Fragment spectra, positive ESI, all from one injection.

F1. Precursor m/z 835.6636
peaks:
  89.067: 148
  117.094: 100
  133.086: 140
  147.106: 87
  151.091: 86
  164.005: 95
  177.109: 94
  184.075: 999
  185.082: 127
  191.131: 105
  193.113: 72
  207.996: 270
  226.958: 121
  257.138: 81
  651.525: 95  # C38H72N2O4P+
  652.544: 106  # C39H75NO4P+
  653.525: 87  # C39H74O5P+
  681.395: 88
  686.532: 80
  776.576: 122
  780.553: 76
  832.574: 82
Call: A weak lead: SM 44:5;O2, C49H91N2O6P, [M+H]+. Retention 9.8 min.

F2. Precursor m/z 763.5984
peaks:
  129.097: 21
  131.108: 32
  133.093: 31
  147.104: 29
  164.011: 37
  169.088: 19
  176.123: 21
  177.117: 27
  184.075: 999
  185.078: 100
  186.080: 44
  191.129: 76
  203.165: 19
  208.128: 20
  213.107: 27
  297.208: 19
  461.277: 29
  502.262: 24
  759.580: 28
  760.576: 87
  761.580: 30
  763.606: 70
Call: Best ion formula, uncertain: C42H85NO8P+. The selected precursor is its M+1 isotope peak. Retention 9.4 min.

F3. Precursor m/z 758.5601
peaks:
  101.077: 55
  137.114: 50
  147.104: 58
  157.130: 53
  184.076: 999  # C12H10NO+
  185.077: 118
  203.163: 90  # C11H23O3+
  217.175: 62
  226.945: 49
  244.160: 56
  250.192: 50
  253.105: 82
  270.981: 68
  332.172: 50
  362.926: 67
  371.202: 63
  389.143: 60
  420.883: 66
  426.879: 52
  443.222: 54
  472.888: 56
  553.115: 50
Call: Ion C42H81NO8P+, likely [M+H]+ of C42H80NO8P; structure open. Retention 10.5 min.

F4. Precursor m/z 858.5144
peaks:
  104.112: 64
  189.167: 57
  198.975: 63
  207.999: 999  # C3H8NNaO6P+
  226.948: 61
  240.129: 60
  283.016: 667
  286.989: 79
  466.245: 58
  558.793: 61
  597.477: 58
  651.558: 66
  666.450: 57
  675.528: 81
  698.830: 65
  750.765: 76
  769.463: 61
  770.466: 120
  771.492: 97
  788.536: 69
  856.548: 90
  858.517: 121
Call: A weak lead: PS 40:6, C46H78NO10P, [M+Na]+. This scan alone may not settle the call. Retention 13.2 min.

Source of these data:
Mass spectrometer: maXis 4G
Study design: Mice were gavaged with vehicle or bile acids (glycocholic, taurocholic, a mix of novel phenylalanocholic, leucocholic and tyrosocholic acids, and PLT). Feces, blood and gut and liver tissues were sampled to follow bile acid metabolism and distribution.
Sample metadata: run type: blank
Project: Bile acids gavage experiment
